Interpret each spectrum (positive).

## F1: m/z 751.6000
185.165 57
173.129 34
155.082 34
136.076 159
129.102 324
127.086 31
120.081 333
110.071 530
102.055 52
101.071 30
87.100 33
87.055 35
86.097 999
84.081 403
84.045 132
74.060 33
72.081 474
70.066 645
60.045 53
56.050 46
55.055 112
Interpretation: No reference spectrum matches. Formula: undetermined. By mass alone: 136.076 C8H10NO+, 129.102 C6H13N2O+, 120.081 C8H10N+, 110.071 C5H8N3+, 102.055 C4H8NO2+, 86.097 C5H12N+, 84.081 C5H10N+, 84.045 C4H6NO+, 72.081 C4H10N+, 70.066 C4H8N+, 60.045 C2H6NO+, 55.055 C4H7+. Commonly read as 136.076 (tyrosine immonium), 120.081 (phenylalanine immonium), 110.071 (histidine immonium), though other structures fit. Elutes at 4.4 min.

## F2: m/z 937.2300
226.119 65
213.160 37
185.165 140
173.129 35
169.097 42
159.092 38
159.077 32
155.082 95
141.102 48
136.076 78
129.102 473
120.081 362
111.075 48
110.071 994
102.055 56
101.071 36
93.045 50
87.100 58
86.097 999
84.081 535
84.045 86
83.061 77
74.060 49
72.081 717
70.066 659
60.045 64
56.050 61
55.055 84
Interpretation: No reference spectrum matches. Formula: undetermined. By mass alone: 155.082 C7H11N2O2+, 136.076 C8H10NO+, 129.102 C6H13N2O+, 120.081 C8H10N+, 110.071 C5H8N3+, 102.055 C4H8NO2+, 86.097 C5H12N+, 84.081 C5H10N+, 84.045 C4H6NO+, 83.061 C4H7N2+, 72.081 C4H10N+, 70.066 C4H8N+, 60.045 C2H6NO+, 56.050 C3H6N+, 55.055 C4H7+. Commonly read as 120.081 (phenylalanine immonium), 110.071 (histidine immonium), 86.097 (leucine or isoleucine immonium), though other structures fit. Elutes at 4.4 min.

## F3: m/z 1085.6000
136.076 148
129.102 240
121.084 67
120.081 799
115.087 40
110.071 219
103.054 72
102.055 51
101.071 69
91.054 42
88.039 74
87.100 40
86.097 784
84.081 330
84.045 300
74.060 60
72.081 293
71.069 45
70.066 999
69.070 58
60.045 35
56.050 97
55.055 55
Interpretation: Tentative composition C51H81N12O14+. Estimated probability 0.54. Elutes at 4.5 min.
Annotated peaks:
m/z 55.055 C4H7+
m/z 56.050 C3H6N+
m/z 69.070 C5H9+
m/z 70.066 C4H8N+
m/z 72.081 C4H10N+
m/z 74.060 C3H8NO+
m/z 84.045 C4H6NO+
m/z 84.081 C5H10N+
m/z 86.097 C5H12N+
m/z 88.039 C3H6NO2+
m/z 91.054 C7H7+
m/z 101.071 C4H9N2O+
m/z 102.055 C4H8NO2+
m/z 103.054 C8H7+
m/z 110.071 C5H8N3+
m/z 115.087 C5H11N2O+
m/z 120.081 C8H10N+
m/z 129.102 C6H13N2O+
m/z 136.076 C8H10NO+

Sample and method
Organism or sample type: Mus musculus
Instrument: Q Exactive
Preparation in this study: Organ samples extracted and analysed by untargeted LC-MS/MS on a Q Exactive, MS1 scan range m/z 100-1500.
Sex: female
Material: lung
Title: ABX 3D Mouse Plates 22-28
Accession: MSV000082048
